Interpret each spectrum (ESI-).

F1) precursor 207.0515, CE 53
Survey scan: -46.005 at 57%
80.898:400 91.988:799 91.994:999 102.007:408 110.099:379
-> Tentative composition C7H11O7-. This scan alone may not settle the call. Some main peaks are unassigned, so the spectrum may be mixed. RT 11.0 min.

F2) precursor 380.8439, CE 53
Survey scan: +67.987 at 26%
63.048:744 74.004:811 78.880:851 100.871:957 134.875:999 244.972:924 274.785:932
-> Reads as inorganic or metal-containing ion. RT 10.8 min.

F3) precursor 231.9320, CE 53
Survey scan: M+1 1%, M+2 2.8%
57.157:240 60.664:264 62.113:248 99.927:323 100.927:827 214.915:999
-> Reads as inorganic or metal-containing ion. RT 10.8 min.

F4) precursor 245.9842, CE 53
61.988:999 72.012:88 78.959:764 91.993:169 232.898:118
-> Candidate ion formulas, none certain: C4H9NO7PS- (score 0.58, explains 64%). RT 11.3 min.

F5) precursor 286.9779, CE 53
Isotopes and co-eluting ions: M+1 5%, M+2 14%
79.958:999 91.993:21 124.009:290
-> Reads as inorganic or metal-containing ion. This scan alone may not settle the call. RT 10.9 min.

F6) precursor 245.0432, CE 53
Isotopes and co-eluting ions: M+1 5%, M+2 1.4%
78.959:999[O3P- (C6H14O5 lost)] 96.971:32 152.997:46 171.008:36 245.044:60[C6H14O8P- precursor]
-> [M-H]- of C6H15O8P; best candidate, uncertain: glycero-3-phospho-(1'-glycerol), O=P(O)(OCC(O)CO)OCC(O)CO. RT 11.3 min.
Candidates for C6H15O8P [M-H]-, with the chance of each: glycero-3-phospho-(1'-glycerol), O=P(O)(OCC(O)CO)OCC(O)CO (57%); bis(1,3-dihydroxypropan-2-yl) hydrogen phosphate, O=P(O)(OC(CO)CO)OC(CO)CO (8%); something else (35%)

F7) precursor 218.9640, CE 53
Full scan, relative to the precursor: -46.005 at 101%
53.953:39 68.996:55 76.970:243[CHO2S- (C2H6O5S lost)] 85.872:46 107.895:49 154.949:999[C2H3O4S2- (CH2O2 + H2O lost)] 172.959:117[C2H5O5S2- (CH2O2 lost)]
-> Tentative composition C3H7O7S2-. RT 10.6 min.

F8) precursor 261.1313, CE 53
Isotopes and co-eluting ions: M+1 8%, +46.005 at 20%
88.041:999[C3H6NO2- (C5H11N5O2 lost)] 91.992:109 125.958:55 130.064:62 237.211:51
-> Tentative composition C8H17N6O4-. Likely class: Carboxylic acids and derivatives. RT 11.3 min.
Candidates for C4H9N3O2 [2M-H]-, with the chance of each: Creatine, CN(CC(=O)O)C(=N)N (30%); something else (70%)

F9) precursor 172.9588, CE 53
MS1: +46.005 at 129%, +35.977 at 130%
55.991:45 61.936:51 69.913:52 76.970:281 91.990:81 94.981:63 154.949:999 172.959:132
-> Reads as inorganic or metal-containing ion. RT 10.6 min.

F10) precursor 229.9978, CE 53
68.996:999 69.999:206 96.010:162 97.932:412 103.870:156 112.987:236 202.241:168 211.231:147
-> Tentative composition C4H3F6O4-. The selected precursor is its M+1 isotope peak. The spectrum may be mixed. RT 10.5 min.

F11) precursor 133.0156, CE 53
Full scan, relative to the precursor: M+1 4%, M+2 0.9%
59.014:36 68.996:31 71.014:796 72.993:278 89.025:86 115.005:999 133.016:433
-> Tentative composition C5HN4O-. This scan alone may not settle the call. RT 11.1 min.

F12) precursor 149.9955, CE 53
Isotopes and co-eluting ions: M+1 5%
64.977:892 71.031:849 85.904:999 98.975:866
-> Reads as inorganic or metal-containing ion. RT 10.7 min.

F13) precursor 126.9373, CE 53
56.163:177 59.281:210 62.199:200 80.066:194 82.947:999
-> Reads as inorganic or metal-containing ion. This scan alone may not settle the call. RT 11.1 min.

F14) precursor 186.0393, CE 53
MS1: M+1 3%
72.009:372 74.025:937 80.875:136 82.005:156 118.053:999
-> No confident match or formula. RT 11.1 min.

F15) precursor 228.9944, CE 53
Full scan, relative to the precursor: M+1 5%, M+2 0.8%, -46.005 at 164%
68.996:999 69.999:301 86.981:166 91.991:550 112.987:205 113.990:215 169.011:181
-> Ion formula C4H3F6O4-; adduct and structure open. This scan alone may not settle the call. RT 11.0 min.

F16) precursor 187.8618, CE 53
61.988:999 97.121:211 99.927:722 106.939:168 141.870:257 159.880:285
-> Reads as inorganic or metal-containing ion. The spectrum may be mixed. RT 10.7 min.

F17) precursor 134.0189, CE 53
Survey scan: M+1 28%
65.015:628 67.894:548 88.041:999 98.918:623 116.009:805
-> Tentative composition C5HN4O-. The selected precursor is its M+1 isotope peak. RT 11.2 min.

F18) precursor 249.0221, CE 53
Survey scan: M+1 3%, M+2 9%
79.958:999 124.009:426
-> Probably not a sample metabolite as such: calcium adduct ion, CaC12H7N3O-. RT 10.9 min.

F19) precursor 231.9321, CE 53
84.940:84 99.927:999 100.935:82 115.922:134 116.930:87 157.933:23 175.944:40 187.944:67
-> Reads as inorganic or metal-containing ion. RT 10.7 min.

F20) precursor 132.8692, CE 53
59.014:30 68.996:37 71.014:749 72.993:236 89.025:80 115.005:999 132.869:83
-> Unassigned. The spectrum may be mixed. RT 10.6 min.

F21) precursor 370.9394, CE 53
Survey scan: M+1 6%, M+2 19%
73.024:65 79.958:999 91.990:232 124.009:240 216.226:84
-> Reads as inorganic or metal-containing ion. RT 11.0 min.

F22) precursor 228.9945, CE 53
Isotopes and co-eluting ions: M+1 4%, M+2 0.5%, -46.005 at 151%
68.996:999[CF3- (C3H3F3O4 lost)] 112.987:272 182.990:80[C3HF6O2- (CH2O2 lost)]
-> Tentative composition C4H3F6O4-. RT 11.2 min.

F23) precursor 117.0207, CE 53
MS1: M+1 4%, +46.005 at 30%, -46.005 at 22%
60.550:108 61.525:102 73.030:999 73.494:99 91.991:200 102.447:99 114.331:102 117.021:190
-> Tentative composition C5HN4-. Another ion of the same compound would help confirm this. RT 11.2 min.

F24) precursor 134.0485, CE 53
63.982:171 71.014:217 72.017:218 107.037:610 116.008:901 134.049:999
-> Neutral losses: HCN to 107.037. The spectrum may be mixed. RT 10.6 min.

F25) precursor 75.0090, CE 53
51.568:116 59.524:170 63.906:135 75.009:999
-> Tentative composition C2H3O3-. This scan alone may not settle the call. RT 10.6 min.

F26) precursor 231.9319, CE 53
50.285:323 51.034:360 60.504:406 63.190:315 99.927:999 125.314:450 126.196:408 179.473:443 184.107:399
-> Reads as inorganic or metal-containing ion. This scan alone may not settle the call. RT 11.0 min.

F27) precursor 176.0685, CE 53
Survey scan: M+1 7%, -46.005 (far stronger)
88.041:999[C3H6NO2- (C2H4N2O2 lost)] 91.989:52 91.993:49 106.070:41 130.064:73
-> Tentative composition C5H10N3O4-. RT 11.3 min.

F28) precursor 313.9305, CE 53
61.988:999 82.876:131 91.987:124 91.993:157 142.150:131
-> Candidate ion formulas, none certain: C8H6Cl2NO6S- (score 0.09, explains 56%). RT 10.7 min.

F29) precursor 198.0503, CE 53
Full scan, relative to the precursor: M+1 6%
68.057:74 78.898:68 88.041:999[C3H6NO2- (C2H3N2NaO2 lost)] 91.992:96 112.136:68
-> Tentative composition C5H9N3NaO4-. Another ion of the same compound would help confirm this. RT 11.3 min.

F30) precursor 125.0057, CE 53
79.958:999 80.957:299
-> Reads as inorganic or metal-containing ion. The spectrum may be mixed. RT 11.0 min.

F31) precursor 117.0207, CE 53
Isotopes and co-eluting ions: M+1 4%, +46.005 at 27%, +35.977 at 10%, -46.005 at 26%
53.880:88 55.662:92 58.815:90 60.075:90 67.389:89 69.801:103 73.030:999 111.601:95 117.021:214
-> Ion formula C5HN4-; adduct and structure open. Another ion of the same compound would help confirm this. RT 10.8 min.

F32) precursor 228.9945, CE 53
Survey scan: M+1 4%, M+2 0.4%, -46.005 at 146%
68.996:999[CF3- (C3H3F3O4 lost)] 112.987:267 182.990:68[C3HF6O2- (CH2O2 lost)]
-> Tentative composition C4H3F6O4-. RT 10.8 min.

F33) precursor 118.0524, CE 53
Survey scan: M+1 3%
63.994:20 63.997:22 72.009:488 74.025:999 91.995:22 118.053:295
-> No confident match or formula. RT 11.1 min.

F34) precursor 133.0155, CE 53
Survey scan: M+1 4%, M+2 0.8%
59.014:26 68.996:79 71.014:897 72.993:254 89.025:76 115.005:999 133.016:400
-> Tentative composition C5HN4O-. This scan alone may not settle the call. RT 10.8 min.

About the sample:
MS platform: Thermo Q Exactive Orbitrap
Sample metadata: run type: pooled QC; chromatography: HILIC; Merck SeQuant ZIC-HILIC (150 x 2.1 mm, 5 µm); material: Duodenum; sample source: Quality Control; treatment group: Quality Control
Title: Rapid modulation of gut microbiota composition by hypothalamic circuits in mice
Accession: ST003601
